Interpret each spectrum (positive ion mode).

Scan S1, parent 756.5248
- Top [60-100%]: 107.086 [C8H11+] 125.096 [C8H13O+] 185.117 [C10H17O3+]
- High [25-60%]: 123.081 [C8H11O+] 149.096 [C10H13O+] 153.091 [C9H13O2+] 167.107 [C10H15O2+] 671.451 [C40H63O8+ (CH11NO3 lost)]
- Mid [5-25%]: 95.086 [C7H11+] 109.102 [C8H13+] 135.081 [C9H11O+] 265.180 [C16H25O3+] 461.326 [C28H45O5+] 689.462 [C40H65O9+ (CH9NO2 lost)]
Interpretation: C41H74NO11+; most likely C41H70O11 as [M+NH4]+. No structure assigned. tR 14.8 min.
Chance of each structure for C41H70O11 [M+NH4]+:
COC1CC(CC2CCC(C)C(C(C)C(=O)O)O2)OC2(OC(C)(C3CCC(C)(C4OC(C5OC(CO)(OC)C(C)CC5C)CC4C)O3)CC2C)C1C, p=8%
COCC1(O)OC(C2CC(C)C(C3(C)CCC(C4(C)CC(C)C5(OC(CC6CCC(C)C(C(C)C(=O)O)O6)CC(OC)C5C)O4)O3)O2)C(C)CC1C, p=4%
COC(=O)C(C)C1OC(CC2CC(OC)C(C)C3(O2)OC(C)(C2CCC(C)(C4OC(C5OC(O)(CO)C(C)CC5C)CC4C)O2)CC3C)CCC1C (in silico), p=4%
COC1CC(CC(O)CCC(C)C=C(C)C(=O)O)OC2(OC(C)(C3CCC(C)(C4OC(C5OC(OC)(OC)C(C)CC5C)CC4C)O3)CC2C)C1C, p=4%
other, p=80%

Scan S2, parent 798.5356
- Top [60-100%]: 107.086 [C8H11+] 125.096 [C8H13O+] 149.096 [C10H13O+]
- Mid [5-25%]: 81.070 [C6H9+] 95.086 [C7H11+] 109.065 [C7H9O+] 109.102 [C8H13+] 123.081 [C8H11O+] 135.080 [C9H11O+] 137.096 [C9H13O+] 159.117 [C12H15+] 247.169 [C16H23O2+] 671.452 [C40H63O8+] 731.474 [C42H67O10+ (CH9NO2 lost)]
Interpretation: [M+NH4]+ of C43H72O12; a weak lead is COC(=O)C(C)C1OC(CC2CC(OC)C(C)C3(O2)OC(C)(C2CCC(C)(C4OC(C5OC(O)(COC(C)=O)C(C)CC5C)CC4C)O2)CC3C)CCC1C or something close to it. tR 14.8 min.
Chance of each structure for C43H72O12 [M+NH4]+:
COC(=O)C(C)C1OC(CC2CC(OC)C(C)C3(O2)OC(C)(C2CCC(C)(C4OC(C5OC(O)(COC(C)=O)C(C)CC5C)CC4C)O2)CC3C)CCC1C, p=27%
COC1CC(CC2CCC(C)C(C(C)C(=O)O)O2)OC2(OC(C)(C3CCC(C)(C4OC(C5OC(COC(C)=O)(OC)C(C)CC5C)CC4C)O3)CC2C)C1C (in silico), p=3%
other, p=70%

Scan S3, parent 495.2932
- Top [60-100%]: 495.292 [C25H44NaO8+ (precursor)]
- High [25-60%]: 351.214 [C18H32NaO5+]
- Mid [5-25%]: 195.100 [C9H16NaO3+] 237.110 [C11H18NaO4+] 315.193 [C18H28NaO3+] 333.204 [C18H30NaO4+]
- Low [0-5%]: 81.070 [C6H9+] 94.105 119.087 [C9H11+] 123.042 [C5H8NaO2+] 212.165 278.045 323.244 [C16H35O6+] 466.810
Interpretation: [M+Na]+ of C25H44O8; a weak lead is CCC(OC)C(C)C1OC1C(O)C(C)C=CC=C(C)C1OC(OC)C(OC)C(OC)C1OC or something close to it. A better scan would help confirm this. tR 14.9 min.
Chance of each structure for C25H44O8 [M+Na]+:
CCC(OC)C(C)C1OC1C(O)C(C)C=CC=C(C)C1OC(OC)C(OC)C(OC)C1OC, p=54%
other, p=46%

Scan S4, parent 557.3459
- Top [60-100%]: 81.071 [C6H9+] 95.086 [C7H11+] 107.086 [C8H11+] 121.101 [C9H13+]
- High [25-60%]: 83.086 [C6H11+] 93.070 [C7H9+] 109.065 [C7H9O+] 119.086 [C9H11+] 123.117 [C9H15+] 133.101 [C10H13+] 145.101 [C11H13+] 149.096 [C10H13O+] 153.055 [C8H9O3+] 173.133 [C13H17+]
Interpretation: C33H49O7+; most likely C33H48O7 as [M+H]+. No structure assigned. tR 15.0 min.
Chance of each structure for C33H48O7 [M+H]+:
Kazusamycin, CCC(C=CC1OC(=O)C=CC1C)=CC(C)CC=CC(C)=CC(CO)C(=O)C(C)C(O)C(C)CC(C)=CC(=O)O, p=10%
other, p=90%

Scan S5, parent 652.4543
- Top [60-100%]: 244.079 [C8H15NNaO6+] 652.452 [C38H63NNaO6+ (precursor)]
- Mid [5-25%]: 81.071 [C6H9+] 224.053 [C8H11NNaO5+] 226.069 [C8H13NNaO5+] 242.063 [C8H13NNaO6+]
- Low [0-5%]: 143.031 [C4H8NaO4+]
Interpretation: C38H63NNaO6+; most likely C38H63NO6 as [M+Na]+. No structure assigned. tR 15.0 min.

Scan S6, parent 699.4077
- Top [60-100%]: 667.382 [C37H56NaO9+ (CH4O lost)]
- Mid [5-25%]: 81.070 [C6H9+] 95.086 [C7H11+] 423.250 [C25H36NaO4+] 439.244 467.239 485.251 [C26H38NaO7+] 517.278 [C27H42NaO8+] 535.338 553.352 [C32H50NaO6+] 579.327 597.334 649.369
- Low [0-5%]: 413.265
Interpretation: C38H60NaO10+; most likely C38H60O10 as [M+Na]+. No structure assigned. tR 15.0 min.

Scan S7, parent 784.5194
- Top [60-100%]: 125.096 [C8H13O+]
- High [25-60%]: 107.086 [C8H11+] 149.096 [C10H13O+] 185.117 [C10H17O3+] 477.322 [C28H45O6+]
- Mid [5-25%]: 81.071 [C6H9+] 93.070 [C7H9+] 123.081 [C8H11O+] 135.081 [C9H11O+] 153.091 [C9H13O2+] 167.107 [C10H15O2+] 247.169 [C16H23O2+] 293.211 [C18H29O3+] 731.476 [C42H67O10+ (2 H2O + NH3 lost)]
Interpretation: [M+NH4]+ of C42H70O12; a weak lead is COC1CC(CC2CCC(C)C(C(C)C(=O)O)O2)OC2(OC(C)(C3CCC(C)(C4OC(C5OC(O)(COC(C)=O)C(C)CC5C)CC4C)O3)CC2C)C1C or something close to it. tR 15.0 min.
Chance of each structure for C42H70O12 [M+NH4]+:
COC1CC(CC2CCC(C)C(C(C)C(=O)O)O2)OC2(OC(C)(C3CCC(C)(C4OC(C5OC(O)(COC(C)=O)C(C)CC5C)CC4C)O3)CC2C)C1C, p=39%
other, p=61%

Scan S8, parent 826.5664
- Top [60-100%]: 107.086 [C8H11+] 125.096 [C8H13O+] 185.117 [C10H17O3+]
- High [25-60%]: 123.081 [C8H11O+] 149.096 [C10H13O+] 153.091 [C9H13O2+]
- Mid [5-25%]: 81.070 [C6H9+] 95.086 [C7H11+] 109.065 [C7H9O+] 135.081 [C9H11O+] 167.107 [C10H15O2+] 247.169 [C16H23O2+] 503.336 [C30H47O6+] 671.449
Interpretation: [M+NH4]+ of C45H76O12; a weak lead is COC1CC(CC2CCC(C)C(C(C)C(=O)O)O2)OC2(OC(C)(C3CCC(C)(C4OC(C5OC(COC(=O)C(C)C)(OC)C(C)CC5C)CC4C)O3)CC2C)C1C or something close to it. tR 15.1 min.
Chance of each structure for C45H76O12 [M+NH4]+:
COC1CC(CC2CCC(C)C(C(C)C(=O)O)O2)OC2(OC(C)(C3CCC(C)(C4OC(C5OC(COC(=O)C(C)C)(OC)C(C)CC5C)CC4C)O3)CC2C)C1C, p=18%
COC(=O)C(C)C1OC(CC2CC(OC)C(C)C3(O2)OC(C)(C2CCC(C)(C4OC(C5OC(O)(COC(=O)C(C)C)C(C)CC5C)CC4C)O2)CC3C)CCC1C (in silico), p=3%
other, p=79%

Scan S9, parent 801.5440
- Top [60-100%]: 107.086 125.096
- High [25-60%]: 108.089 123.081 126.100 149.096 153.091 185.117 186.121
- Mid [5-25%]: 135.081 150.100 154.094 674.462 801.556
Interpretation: Fragments with one fitting formula: 149.096 C10H13O+, 135.081 C9H11O+, 125.096 C8H13O+, 123.081 C8H11O+, 107.086 C8H11+. Formula: undetermined. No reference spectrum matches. tR 15.1 min.

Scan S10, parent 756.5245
- Top [60-100%]: 107.086 [C8H11+] 125.096 [C8H13O+] 149.096 [C10H13O+] 657.436 [C39H61O8+ (C2H13NO3 lost)]
- High [25-60%]: 123.081 [C8H11O+] 153.091 [C9H13O2+] 167.107 [C10H15O2+] 461.326 [C28H45O5+] 675.446 [C39H63O9+ (C2H11NO2 lost)]
- Mid [5-25%]: 95.086 [C7H11+] 109.065 [C7H9O+] 121.101 [C9H13+] 135.080 [C9H11O+] 265.180 [C16H25O3+]
Interpretation: [M+NH4]+ of C41H70O11; a weak lead is COCC1(O)OC(C2CC(C)C(C3(C)CCC(C4(C)CC(C)C5(OC(CC6CCC(C)C(C(C)C(=O)O)O6)CC(OC)C5C)O4)O3)O2)C(C)CC1C or something close to it. tR 15.2 min.

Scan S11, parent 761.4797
- Top [60-100%]: 729.455 [C40H66NaO10+ (CH4O lost)]
- High [25-60%]: 761.480 [C41H70NaO11+ (precursor)]
- Mid [5-25%]: 237.110 [C11H18NaO4+] 685.465 [C39H66NaO8+ (C2H4O3 lost)]
Interpretation: [M+Na]+ of C41H70O11; a weak lead is COC1CC(CC2CCC(C)C(C(C)C(=O)O)O2)OC2(OC(C)(C3CCC(C)(C4OC(C5OC(CO)(OC)C(C)CC5C)CC4C)O3)CC2C)C1C or something close to it. tR 15.2 min.
Chance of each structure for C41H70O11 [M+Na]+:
COC1CC(CC2CCC(C)C(C(C)C(=O)O)O2)OC2(OC(C)(C3CCC(C)(C4OC(C5OC(CO)(OC)C(C)CC5C)CC4C)O3)CC2C)C1C, p=9%
COC1CC(CC2CCC(C)C(C(C)C(=O)O)O2)OC2(OC(C)(C3CCC(C)(C4OC(C5OC(OC)(OC)C(C)CC5C)CC4C)O3)CC2C)C1C (in silico), p=4%
other, p=87%

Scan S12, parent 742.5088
- Top [60-100%]: 107.086 [C8H11+] 125.096 [C8H13O+] 149.096 [C10H13O+] 167.107 [C10H15O2+] 657.436 [C39H61O8+ (CH11NO3 lost)]
- High [25-60%]: 95.086 [C7H11+] 109.102 [C8H13+] 123.081 [C8H11O+] 135.081 [C9H11O+] 153.091 [C9H13O2+] 171.102 [C9H15O3+] 265.180 [C16H25O3+] 675.446 [C39H63O9+ (CH9NO2 lost)] 742.507 [C40H72NO11+ (precursor)]
Interpretation: [M+NH4]+ of C40H68O11; best candidate, uncertain: Nigericin, COC1CC(CC2CCC(C)C(C(C)C(=O)O)O2)OC2(OC(C)(C3CCC(C)(C4OC(C5OC(O)(CO)C(C)CC5C)CC4C)O3)CC2C)C1C. tR 15.2 min.
Chance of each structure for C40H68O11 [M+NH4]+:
Nigericin, COC1CC(CC2CCC(C)C(C(C)C(=O)O)O2)OC2(OC(C)(C3CCC(C)(C4OC(C5OC(O)(CO)C(C)CC5C)CC4C)O3)CC2C)C1C, p=53%
Abierixin, COC1CC(CC(O)CCC(C)C=C(C)C(=O)O)OC2(OC(C)(C3CCC(C)(C4OC(C5OC(O)(CO)C(C)CC5C)CC4C)O3)CC2C)C1C, p=12%
CC1CC(C)C(O)(CO)OC1C1CC(C)C(C2(C)CCC(C3(C)CC(C)C4(OC(CC5CCC(C)C(C(C)C(=O)O)O5)CC(CO)C4C)O3)O2)O1, p=4%
other, p=31%

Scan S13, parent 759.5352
- Top [60-100%]: 107.086 [C8H11+] 125.096 [C8H13O+] 149.096 [C10H13O+] 660.446 [C38H62NO8+ (C2H13NO3 lost)]
- High [25-60%]: 81.071 [C6H9+] 95.086 [C7H11+] 108.089 123.081 [C8H11O+] 126.100 150.099 153.091 [C9H13O2+] 154.094 167.107 [C10H15O2+] 678.455
Interpretation: Tentative composition C40H75N2O11+. Another ion of the same compound would help confirm this. tR 15.2 min.

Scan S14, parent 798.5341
- Top [60-100%]: 107.086 [C8H11+] 125.096 [C8H13O+] 185.117 [C10H17O3+]
- High [25-60%]: 123.081 [C8H11O+] 149.096 [C10H13O+] 153.091 [C9H13O2+]
- Mid [5-25%]: 81.070 [C6H9+] 93.070 [C7H9+] 135.081 [C9H11O+] 167.107 [C10H15O2+] 247.169 [C16H23O2+] 503.337 [C30H47O6+] 653.440 671.452 [C40H63O8+]
Interpretation: [M+NH4]+ of C43H72O12; a weak lead is COC(=O)C(C)C1OC(CC2CC(OC)C(C)C3(O2)OC(C)(C2CCC(C)(C4OC(C5OC(O)(COC(C)=O)C(C)CC5C)CC4C)O2)CC3C)CCC1C or something close to it. tR 15.2 min.
Chance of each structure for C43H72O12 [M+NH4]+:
COC(=O)C(C)C1OC(CC2CC(OC)C(C)C3(O2)OC(C)(C2CCC(C)(C4OC(C5OC(O)(COC(C)=O)C(C)CC5C)CC4C)O2)CC3C)CCC1C, p=27%
COC1CC(CC2CCC(C)C(C(C)C(=O)O)O2)OC2(OC(C)(C3CCC(C)(C4OC(C5OC(COC(C)=O)(OC)C(C)CC5C)CC4C)O3)CC2C)C1C (in silico), p=3%
other, p=70%

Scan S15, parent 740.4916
- Top [60-100%]: 139.075 [C8H11O2+] 153.091 [C9H13O2+] 263.164 [C16H23O3+]
- High [25-60%]: 95.086 [C7H11+] 107.086 [C8H11+] 111.081 [C7H11O+] 123.081 [C8H11O+] 125.096 [C8H13O+] 141.091 [C8H13O2+] 165.091 [C10H13O2+] 171.102 [C9H15O3+] 459.312 [C28H43O5+] 655.419 673.431 [C39H61O9+ (CH9NO2 lost)]
Interpretation: C40H70NO11+; most likely C40H66O11 as [M+NH4]+. No structure assigned. tR 15.3 min.

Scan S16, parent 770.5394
- Top [60-100%]: 107.086 [C8H11+] 125.096 [C8H13O+] 149.096 [C10H13O+]
- High [25-60%]: 123.081 [C8H11O+] 153.091 [C9H13O2+] 167.107 [C10H15O2+] 461.326 [C28H45O5+] 657.436 [C39H61O8+]
- Mid [5-25%]: 95.086 [C7H11+] 109.102 [C8H13+] 135.081 [C9H11O+] 171.102 [C9H15O3+] 265.180 [C16H25O3+] 675.447 [C39H63O9+ (C3H13NO2 lost)]
Interpretation: C42H76NO11+; most likely C42H72O11 as [M+NH4]+. No structure assigned. tR 15.4 min.

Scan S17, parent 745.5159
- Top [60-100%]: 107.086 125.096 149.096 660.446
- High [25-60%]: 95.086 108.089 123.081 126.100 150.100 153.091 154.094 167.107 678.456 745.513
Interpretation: Fragments with one fitting formula: 167.107 C10H15O2+, 149.096 C10H13O+, 125.096 C8H13O+, 123.081 C8H11O+, 107.086 C8H11+, 95.086 C7H11+. Formula: undetermined. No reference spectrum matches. tR 15.4 min.

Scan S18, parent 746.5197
- Top [60-100%]: 107.086 [C8H11+] 125.096 [C8H13O+] 126.100 149.096 [C10H13O+] 661.448 [C42H61O6+ (CH11NO3 lost)]
- High [25-60%]: 108.089 123.081 [C8H11O+] 124.084 150.099 153.091 [C9H13O2+] 154.094 167.107 [C10H15O2+] 679.465 [C38H65NO9+•] 746.511
Interpretation: Tentative composition C43H72NO9+. tR 15.4 min.

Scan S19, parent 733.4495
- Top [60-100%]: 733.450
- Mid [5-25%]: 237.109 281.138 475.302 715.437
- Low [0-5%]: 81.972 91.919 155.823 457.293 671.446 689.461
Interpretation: C39H66NaO11+; most likely C39H66O11 as [M+Na]+. No structure assigned. tR 15.4 min.

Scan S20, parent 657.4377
- Top [60-100%]: 107.086 [C8H11+] 125.096 [C8H13O+] 149.096 [C10H13O+]
- High [25-60%]: 109.102 [C8H13+] 123.081 [C8H11O+] 153.091 [C9H13O2+] 167.107 [C10H15O2+]
- Mid [5-25%]: 81.070 [C6H9+] 93.070 [C7H9+] 95.086 [C7H11+] 109.065 [C7H9O+] 121.101 [C9H13+] 135.081 [C9H11O+] 265.180 [C16H25O3+]
Interpretation: [M+H]+ of C39H60O8; a weak lead is C=CC=CCCC1OC2CCC3(C)OC4C(O)CC5(C)OC(CCC=C(C)C(C)=CC=O)C(C)CC5OC4CC3OC2CCC1(C)O or something close to it. tR 15.4 min.
Chance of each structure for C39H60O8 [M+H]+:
C=CC=CCCC1OC2CCC3(C)OC4C(O)CC5(C)OC(CCC=C(C)C(C)=CC=O)C(C)CC5OC4CC3OC2CCC1(C)O, p=15%
C=CC=CCCC1CC(C)(O)CC2OC3CC4OC5CC(C)C(CCC=C(C)C(C)=CC=O)OC5(C)CC(O)C4OC3(C)CCC2O1, p=10%
other, p=75%

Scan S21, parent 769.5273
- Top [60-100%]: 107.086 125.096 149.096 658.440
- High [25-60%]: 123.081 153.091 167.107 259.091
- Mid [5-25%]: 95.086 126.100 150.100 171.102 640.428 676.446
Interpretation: Fragments with one fitting formula: 171.102 C9H15O3+, 149.096 C10H13O+, 125.096 C8H13O+, 123.081 C8H11O+, 107.086 C8H11+, 95.086 C7H11+. Formula: undetermined. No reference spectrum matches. tR 15.4 min.

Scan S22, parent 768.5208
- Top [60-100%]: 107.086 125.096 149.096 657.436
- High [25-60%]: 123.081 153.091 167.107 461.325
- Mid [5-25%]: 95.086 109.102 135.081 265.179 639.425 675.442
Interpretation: Fragments with one fitting formula: 167.107 C10H15O2+, 149.096 C10H13O+, 135.081 C9H11O+, 125.096 C8H13O+, 123.081 C8H11O+, 109.102 C8H13+, 107.086 C8H11+. Formula: undetermined. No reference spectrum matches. tR 15.4 min.

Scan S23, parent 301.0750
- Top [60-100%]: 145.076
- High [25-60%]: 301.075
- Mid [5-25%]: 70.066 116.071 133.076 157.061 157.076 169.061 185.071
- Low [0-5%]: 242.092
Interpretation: Fragments with one fitting formula: 157.076 C10H9N2+, 145.076 C9H9N2+, 133.076 C8H9N2+. Candidate ion formulas, none certain: C14H13N4O2S+ (63% of fragment height). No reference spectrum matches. tR 15.6 min.

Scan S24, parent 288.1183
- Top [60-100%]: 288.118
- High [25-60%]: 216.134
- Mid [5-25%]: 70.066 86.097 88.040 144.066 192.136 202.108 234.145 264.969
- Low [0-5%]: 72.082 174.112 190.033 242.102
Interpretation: Fragments with one fitting formula: 144.066 C6H10NO3+, 88.040 C3H6NO2+, 86.097 C5H12N+. Formula: undetermined. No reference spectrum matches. tR 15.6 min.

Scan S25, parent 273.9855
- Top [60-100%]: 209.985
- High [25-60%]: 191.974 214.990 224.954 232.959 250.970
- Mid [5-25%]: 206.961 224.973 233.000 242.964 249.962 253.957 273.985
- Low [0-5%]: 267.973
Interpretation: Reads as inorganic or metal-containing ion. tR 15.6 min.

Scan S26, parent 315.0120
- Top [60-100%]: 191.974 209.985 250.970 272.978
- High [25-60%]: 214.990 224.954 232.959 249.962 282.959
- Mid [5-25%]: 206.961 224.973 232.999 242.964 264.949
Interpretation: Reads as inorganic or metal-containing ion. tR 15.6 min.

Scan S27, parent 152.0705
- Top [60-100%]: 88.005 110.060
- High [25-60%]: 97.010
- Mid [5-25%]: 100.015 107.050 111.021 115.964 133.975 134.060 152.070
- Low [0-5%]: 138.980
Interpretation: Ion formula C8H10NO2+; adduct and structure open. A better scan would help confirm this. tR 15.6 min.

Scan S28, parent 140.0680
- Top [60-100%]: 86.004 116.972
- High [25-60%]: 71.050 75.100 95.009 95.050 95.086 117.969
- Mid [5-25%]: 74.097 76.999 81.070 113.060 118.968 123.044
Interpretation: Neutral losses: C2H7N to 95.009. Formula: undetermined. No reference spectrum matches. tR 15.6 min.

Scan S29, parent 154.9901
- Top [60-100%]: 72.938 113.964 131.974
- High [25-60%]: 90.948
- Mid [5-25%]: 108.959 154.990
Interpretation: Reads as inorganic or metal-containing ion. tR 15.6 min.

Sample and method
Source: Streptomyces scabies
Acquired on: Q Exactive
Genotype: knockout
Medium: OBA
Extract: methanol
Project: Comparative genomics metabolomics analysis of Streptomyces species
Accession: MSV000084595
